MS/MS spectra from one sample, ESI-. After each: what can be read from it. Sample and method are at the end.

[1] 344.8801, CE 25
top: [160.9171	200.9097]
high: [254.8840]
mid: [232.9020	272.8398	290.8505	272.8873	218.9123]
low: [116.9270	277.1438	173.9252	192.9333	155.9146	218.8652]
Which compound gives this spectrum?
Likely inorganic or metal-containing ion. (p = 0.80).

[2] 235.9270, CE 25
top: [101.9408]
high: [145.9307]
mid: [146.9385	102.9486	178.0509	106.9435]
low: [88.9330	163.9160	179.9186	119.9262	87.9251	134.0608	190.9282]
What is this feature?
Likely inorganic or metal-containing ion. (p = 0.80).

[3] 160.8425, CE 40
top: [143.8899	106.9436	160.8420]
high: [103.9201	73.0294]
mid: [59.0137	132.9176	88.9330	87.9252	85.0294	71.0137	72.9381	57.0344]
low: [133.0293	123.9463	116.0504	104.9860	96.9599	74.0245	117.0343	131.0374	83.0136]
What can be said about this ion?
No formula scored well. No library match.

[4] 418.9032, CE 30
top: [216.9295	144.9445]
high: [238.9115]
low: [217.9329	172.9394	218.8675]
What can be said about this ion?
Likely inorganic or metal-containing ion. (p = 0.80).

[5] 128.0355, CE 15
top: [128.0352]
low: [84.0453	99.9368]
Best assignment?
The ion is C5H6NO3-. This scan alone may not settle the call. (p = 0.93).
Annotated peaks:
  84.0453: C4H6NO- loss of CO2
  128.0352: C5H6NO3- precursor

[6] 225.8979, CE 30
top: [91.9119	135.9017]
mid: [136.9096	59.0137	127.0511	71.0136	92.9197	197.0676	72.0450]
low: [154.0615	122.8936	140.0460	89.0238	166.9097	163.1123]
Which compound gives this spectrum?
Likely inorganic or metal-containing ion. (p = 0.80).

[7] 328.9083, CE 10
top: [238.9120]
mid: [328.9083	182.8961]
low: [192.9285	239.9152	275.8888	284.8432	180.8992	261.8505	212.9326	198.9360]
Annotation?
Likely inorganic or metal-containing ion. (p = 0.80).

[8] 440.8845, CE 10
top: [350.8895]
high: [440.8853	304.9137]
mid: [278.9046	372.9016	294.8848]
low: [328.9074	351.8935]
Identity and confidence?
Likely inorganic or metal-containing ion. (p = 0.80).

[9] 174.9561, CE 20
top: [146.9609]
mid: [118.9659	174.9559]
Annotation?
Reads as calcium adduct ion (CaC3H3O6-). (p = 0.89).

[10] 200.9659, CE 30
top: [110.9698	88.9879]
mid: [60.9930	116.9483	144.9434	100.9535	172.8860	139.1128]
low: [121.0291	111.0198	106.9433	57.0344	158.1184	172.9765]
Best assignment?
Likely inorganic or metal-containing ion. (p = 0.80).

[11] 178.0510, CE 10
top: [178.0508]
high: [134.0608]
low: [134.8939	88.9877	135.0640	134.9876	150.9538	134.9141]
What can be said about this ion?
Neutral losses: CO2 to 134.0608. Tentative formulas, best first: C9H8NO3-, score 0.81. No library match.

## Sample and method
Study organism: Homo sapiens
Study: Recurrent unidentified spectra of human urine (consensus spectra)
